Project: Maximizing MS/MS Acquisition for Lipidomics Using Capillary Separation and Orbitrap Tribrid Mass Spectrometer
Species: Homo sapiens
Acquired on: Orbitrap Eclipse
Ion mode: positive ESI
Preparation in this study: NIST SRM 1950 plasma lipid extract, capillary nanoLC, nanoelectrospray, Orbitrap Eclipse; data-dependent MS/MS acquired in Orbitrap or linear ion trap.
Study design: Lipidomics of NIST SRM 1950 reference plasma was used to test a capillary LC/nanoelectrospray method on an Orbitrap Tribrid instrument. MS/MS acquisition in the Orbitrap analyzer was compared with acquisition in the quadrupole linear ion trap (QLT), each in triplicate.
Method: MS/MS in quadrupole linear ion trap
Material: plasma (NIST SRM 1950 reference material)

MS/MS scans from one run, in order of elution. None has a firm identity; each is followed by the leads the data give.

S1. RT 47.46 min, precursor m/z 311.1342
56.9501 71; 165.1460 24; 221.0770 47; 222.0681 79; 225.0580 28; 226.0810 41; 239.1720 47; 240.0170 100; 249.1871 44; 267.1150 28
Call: Likely siloxane background ion. This scan alone may not settle the call. Confidence 0.93.

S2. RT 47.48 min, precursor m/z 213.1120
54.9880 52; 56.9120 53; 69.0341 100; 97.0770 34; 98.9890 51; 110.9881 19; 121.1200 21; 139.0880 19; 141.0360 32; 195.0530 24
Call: Best ion formula, uncertain: C11H17O4+. Much of the strong signal is not assigned to this ion.

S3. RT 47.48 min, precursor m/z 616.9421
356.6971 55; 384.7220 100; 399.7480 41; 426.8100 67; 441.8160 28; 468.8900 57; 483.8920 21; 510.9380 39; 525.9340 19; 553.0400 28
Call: Likely inorganic or metal-containing ion. Confidence 0.65.

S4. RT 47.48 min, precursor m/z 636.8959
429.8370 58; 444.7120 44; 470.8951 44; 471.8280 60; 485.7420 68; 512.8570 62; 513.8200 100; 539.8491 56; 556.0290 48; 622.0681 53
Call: Likely inorganic or metal-containing ion. Confidence 0.65.

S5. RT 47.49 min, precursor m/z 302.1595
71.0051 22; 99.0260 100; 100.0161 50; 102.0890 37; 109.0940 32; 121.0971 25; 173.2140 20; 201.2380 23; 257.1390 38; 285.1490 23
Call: The ion is C14H24NO6+. This scan alone may not settle the call. Much of the strong signal is not assigned to this ion.

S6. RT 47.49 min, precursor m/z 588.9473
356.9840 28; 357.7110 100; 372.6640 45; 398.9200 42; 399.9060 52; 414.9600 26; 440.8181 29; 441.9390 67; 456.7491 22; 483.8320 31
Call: Likely inorganic or metal-containing ion. Confidence 0.65.

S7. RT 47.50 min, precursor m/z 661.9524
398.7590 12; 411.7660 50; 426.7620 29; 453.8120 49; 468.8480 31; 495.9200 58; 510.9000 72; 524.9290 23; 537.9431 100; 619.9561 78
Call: Likely inorganic or metal-containing ion. Confidence 0.65.

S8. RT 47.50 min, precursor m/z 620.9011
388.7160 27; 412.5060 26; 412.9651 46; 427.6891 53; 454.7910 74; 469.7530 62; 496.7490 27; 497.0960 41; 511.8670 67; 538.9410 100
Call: Likely inorganic or metal-containing ion. Confidence 0.65.

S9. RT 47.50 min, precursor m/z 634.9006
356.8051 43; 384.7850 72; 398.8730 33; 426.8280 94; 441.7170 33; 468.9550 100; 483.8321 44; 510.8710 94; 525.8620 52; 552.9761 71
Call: Likely inorganic or metal-containing ion. Confidence 0.65.

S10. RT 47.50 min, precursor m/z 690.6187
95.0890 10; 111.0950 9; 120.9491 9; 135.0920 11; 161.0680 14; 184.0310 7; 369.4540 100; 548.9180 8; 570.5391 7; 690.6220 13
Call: Best ion formula, uncertain: C47H80NO2+. This scan alone may not settle the call. Much of the strong signal is not assigned to this ion.

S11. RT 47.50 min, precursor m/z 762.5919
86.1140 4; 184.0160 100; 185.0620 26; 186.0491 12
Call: Probably PC 34:1, C42H82NO8P, as [M+H]+. The selected precursor is its M+2 isotope peak. Confidence 0.77.

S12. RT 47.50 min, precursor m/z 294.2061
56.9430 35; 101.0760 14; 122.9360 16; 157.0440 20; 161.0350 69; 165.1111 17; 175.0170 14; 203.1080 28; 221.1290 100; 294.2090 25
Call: Best ion formula, uncertain: C17H28NO3+. This scan alone may not settle the call. Much of the strong signal is not assigned to this ion.

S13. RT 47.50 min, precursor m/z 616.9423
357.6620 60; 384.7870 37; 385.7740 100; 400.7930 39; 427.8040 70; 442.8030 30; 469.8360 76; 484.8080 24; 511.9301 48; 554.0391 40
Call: Likely inorganic or metal-containing ion. Confidence 0.65.

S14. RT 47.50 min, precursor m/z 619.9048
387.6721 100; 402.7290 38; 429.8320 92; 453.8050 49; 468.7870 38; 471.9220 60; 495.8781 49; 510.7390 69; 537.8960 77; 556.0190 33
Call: Likely inorganic or metal-containing ion. Confidence 0.65.

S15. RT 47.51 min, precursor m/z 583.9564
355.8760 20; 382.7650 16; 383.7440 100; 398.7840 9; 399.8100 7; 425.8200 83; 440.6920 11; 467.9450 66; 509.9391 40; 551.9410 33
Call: Likely inorganic or metal-containing ion. Confidence 0.65.

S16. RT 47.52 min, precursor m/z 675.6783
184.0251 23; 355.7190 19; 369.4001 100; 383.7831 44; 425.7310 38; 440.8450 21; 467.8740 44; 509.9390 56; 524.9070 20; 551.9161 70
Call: Likely inorganic or metal-containing ion. Confidence 0.65.

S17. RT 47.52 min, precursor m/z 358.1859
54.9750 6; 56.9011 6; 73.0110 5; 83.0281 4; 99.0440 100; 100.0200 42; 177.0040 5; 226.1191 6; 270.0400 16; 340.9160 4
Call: Best ion formula, uncertain: C17H28NO7+. Confidence 0.59.
Annotated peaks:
  99.0440 C5H7O2+

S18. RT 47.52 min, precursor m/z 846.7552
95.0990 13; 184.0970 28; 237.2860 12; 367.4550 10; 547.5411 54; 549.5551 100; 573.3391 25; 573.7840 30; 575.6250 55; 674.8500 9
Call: Best ion formula, uncertain: C53H100NO6+.

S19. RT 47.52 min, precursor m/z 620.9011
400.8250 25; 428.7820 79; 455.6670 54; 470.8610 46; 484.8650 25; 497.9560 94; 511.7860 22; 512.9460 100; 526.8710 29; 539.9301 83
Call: Likely inorganic or metal-containing ion. Confidence 0.65.

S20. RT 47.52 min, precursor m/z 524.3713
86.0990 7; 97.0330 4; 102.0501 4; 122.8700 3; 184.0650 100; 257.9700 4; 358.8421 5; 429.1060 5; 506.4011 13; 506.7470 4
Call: Best ion formula, uncertain: C26H55NO7P+. Likely class: Glycerophospholipids. Confidence 0.85.

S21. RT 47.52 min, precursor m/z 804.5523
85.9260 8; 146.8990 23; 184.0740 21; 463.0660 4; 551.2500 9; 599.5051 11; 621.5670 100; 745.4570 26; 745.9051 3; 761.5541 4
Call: Tentatively the lipid PC 38:7 (C46H78NO8P, [M+H]+). Confidence 0.57.
Annotated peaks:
  599.5051 C42H65NO+•

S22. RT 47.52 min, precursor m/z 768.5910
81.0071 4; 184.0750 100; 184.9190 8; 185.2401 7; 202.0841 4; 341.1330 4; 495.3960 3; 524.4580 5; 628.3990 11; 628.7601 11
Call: Probably PC O-36:4, C44H82NO7P, as [M+H]+. Confidence 0.74.
Annotated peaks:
  184.0750 C12H10NO+

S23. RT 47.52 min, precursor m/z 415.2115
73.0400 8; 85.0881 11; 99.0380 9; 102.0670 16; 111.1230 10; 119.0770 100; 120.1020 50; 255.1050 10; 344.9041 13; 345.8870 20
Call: Best ion formula, uncertain: C24H31O6+. This scan alone may not settle the call. Much of the strong signal is not assigned to this ion.

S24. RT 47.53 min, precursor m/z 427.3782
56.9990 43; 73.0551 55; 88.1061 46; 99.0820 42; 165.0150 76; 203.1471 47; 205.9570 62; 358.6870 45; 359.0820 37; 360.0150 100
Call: The ion is C26H51O4+. This scan alone may not settle the call. Much of the strong signal is not assigned to this ion.

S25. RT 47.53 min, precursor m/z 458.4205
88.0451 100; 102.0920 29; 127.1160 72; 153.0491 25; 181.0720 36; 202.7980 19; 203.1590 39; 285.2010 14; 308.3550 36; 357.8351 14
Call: Best ion formula, uncertain: C27H56NO4+. Much of the strong signal is not assigned to this ion.

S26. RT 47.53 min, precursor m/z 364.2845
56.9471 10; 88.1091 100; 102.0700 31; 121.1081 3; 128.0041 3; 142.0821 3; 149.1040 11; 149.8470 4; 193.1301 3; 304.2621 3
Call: Best ion formula, uncertain: C22H38NO3+. Much of the strong signal is not assigned to this ion.

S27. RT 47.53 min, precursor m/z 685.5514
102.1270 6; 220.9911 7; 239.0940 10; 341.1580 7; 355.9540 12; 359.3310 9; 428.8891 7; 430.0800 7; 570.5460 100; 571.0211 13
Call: No formula scored well. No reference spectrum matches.

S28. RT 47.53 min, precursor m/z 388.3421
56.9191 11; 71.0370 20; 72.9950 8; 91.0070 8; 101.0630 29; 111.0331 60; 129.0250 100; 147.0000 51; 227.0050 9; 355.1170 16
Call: Best ion formula, uncertain: C22H46NO4+. Much of the strong signal is not assigned to this ion.

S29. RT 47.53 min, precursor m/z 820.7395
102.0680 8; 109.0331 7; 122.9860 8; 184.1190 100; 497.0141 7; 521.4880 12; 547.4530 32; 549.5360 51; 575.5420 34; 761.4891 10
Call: Best ion formula, uncertain: C51H98NO6+.

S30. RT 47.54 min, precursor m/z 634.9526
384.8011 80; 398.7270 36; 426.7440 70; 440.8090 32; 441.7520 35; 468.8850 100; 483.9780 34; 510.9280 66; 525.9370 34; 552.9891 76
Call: Likely inorganic or metal-containing ion. Confidence 0.65.

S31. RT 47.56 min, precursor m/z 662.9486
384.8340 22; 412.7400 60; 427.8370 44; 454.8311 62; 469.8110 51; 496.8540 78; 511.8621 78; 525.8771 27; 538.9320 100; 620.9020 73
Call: Likely inorganic or metal-containing ion. Confidence 0.65.

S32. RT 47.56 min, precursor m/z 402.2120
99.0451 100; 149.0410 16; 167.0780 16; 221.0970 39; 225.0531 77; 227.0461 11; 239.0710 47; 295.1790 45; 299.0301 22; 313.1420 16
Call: Likely siloxane background ion. This scan alone may not settle the call. Confidence 0.93.

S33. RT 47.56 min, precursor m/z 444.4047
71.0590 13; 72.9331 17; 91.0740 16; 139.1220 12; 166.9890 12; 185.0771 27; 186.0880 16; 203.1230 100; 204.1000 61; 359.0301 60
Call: Best ion formula, uncertain: C26H54NO4+. Much of the strong signal is not assigned to this ion.

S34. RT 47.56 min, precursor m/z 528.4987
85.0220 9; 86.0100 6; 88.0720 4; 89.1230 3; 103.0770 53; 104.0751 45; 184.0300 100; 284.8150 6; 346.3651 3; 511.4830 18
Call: Best ion formula, uncertain: C32H66NO4+. Much of the strong signal is not assigned to this ion.
